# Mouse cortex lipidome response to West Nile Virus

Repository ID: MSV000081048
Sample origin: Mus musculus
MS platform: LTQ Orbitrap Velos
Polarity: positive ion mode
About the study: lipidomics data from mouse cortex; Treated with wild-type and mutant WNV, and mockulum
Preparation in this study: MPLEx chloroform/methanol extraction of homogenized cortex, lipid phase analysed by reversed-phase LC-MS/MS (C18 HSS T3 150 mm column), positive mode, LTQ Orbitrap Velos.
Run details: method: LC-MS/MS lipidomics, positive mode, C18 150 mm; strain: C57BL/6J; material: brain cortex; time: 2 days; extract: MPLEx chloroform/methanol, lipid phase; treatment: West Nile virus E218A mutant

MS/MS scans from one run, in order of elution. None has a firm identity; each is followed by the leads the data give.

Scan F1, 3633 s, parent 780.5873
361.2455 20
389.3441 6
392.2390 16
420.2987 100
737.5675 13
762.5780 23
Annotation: Ion formula probably C45H83NO7P+. (p = 0.72).
Fragment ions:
- 737.5675 = C43H80NO6P+•
- 762.5780 = C45H81NO6P+ (H2O lost)

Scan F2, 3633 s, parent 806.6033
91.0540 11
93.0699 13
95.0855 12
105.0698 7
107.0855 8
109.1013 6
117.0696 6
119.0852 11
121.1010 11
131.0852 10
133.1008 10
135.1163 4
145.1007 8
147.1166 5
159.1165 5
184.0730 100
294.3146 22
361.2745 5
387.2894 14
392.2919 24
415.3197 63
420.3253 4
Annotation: Ion formula probably C47H85NO7P+. (p = 0.69).
Fragment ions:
- 91.0540 = C7H7+
- 93.0699 = C7H9+
- 95.0855 = C7H11+
- 105.0698 = C8H9+
- 107.0855 = C8H11+
- 109.1013 = C8H13+
- 117.0696 = C9H9+
- 119.0852 = C9H11+
- 121.1010 = C9H13+
- 131.0852 = C10H11+
- 133.1008 = C10H13+
- 135.1163 = C10H15+
- 145.1007 = C11H13+
- 147.1166 = C11H15+
- 159.1165 = C12H15+
- 184.0730 = C5H15NO4P+
- 294.3146 = C20H40N+
- 361.2745 = C23H37O3+
- 387.2894 = C25H39O3+
- 392.2919 = C20H43NO4P+
- 415.3197 = C27H43O3+

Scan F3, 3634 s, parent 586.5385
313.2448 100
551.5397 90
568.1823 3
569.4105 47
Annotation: Composition C35H72NO5+; not identified further. This scan alone may not settle the call. Some main peaks are unassigned, so the spectrum may be mixed.

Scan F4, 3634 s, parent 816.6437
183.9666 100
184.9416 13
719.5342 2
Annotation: Ion formula probably C46H91NO8P+. This scan alone may not settle the call. Some main peaks are unassigned, so the spectrum may be mixed.

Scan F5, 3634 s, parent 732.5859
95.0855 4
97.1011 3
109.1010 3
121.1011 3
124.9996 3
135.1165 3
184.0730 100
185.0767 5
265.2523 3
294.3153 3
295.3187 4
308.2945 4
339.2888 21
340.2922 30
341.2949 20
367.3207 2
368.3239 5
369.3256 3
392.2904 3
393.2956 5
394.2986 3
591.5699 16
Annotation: Ion formula probably C41H83NO7P+. Likely class: Glycerophospholipids. (p = 0.81).
Fragment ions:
- 95.0855 = C7H11+
- 184.0730 = C5H15NO4P+
- 308.2945 = C20H38NO+
- 339.2888 = C21H39O3+
- 591.5699 = C39H75O3+

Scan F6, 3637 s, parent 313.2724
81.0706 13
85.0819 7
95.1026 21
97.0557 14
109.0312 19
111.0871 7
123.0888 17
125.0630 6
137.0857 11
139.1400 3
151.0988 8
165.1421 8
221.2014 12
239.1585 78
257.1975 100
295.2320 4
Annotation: Composition C19H37O3+; not identified further. This scan alone may not settle the call. Some main peaks are unassigned, so the spectrum may be mixed.

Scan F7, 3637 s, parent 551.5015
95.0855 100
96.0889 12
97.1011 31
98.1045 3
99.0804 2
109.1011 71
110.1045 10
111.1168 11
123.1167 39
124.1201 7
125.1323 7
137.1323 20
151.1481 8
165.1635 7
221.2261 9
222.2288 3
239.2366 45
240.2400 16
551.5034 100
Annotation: Composition C35H67O4+; not identified further. Likely class: Glycerolipids. (p = 1.00).
Fragment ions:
- 95.0855 = C7H11+
- 97.1011 = C7H13+
- 109.1011 = C8H13+
- 111.1168 = C8H15+
- 123.1167 = C9H15+
- 125.1323 = C9H17+
- 137.1323 = C10H17+
- 151.1481 = C11H19+
- 165.1635 = C12H21+
- 221.2261 = C16H29+
- 239.2366 = C16H31O+
- 551.5034 = C35H67O4+ (precursor)

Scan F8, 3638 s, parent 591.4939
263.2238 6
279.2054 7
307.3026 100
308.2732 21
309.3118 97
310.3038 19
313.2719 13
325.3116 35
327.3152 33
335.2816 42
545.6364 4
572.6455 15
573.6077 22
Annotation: Ion formula probably C35H68NaO5+. This ion alone may not settle the call.
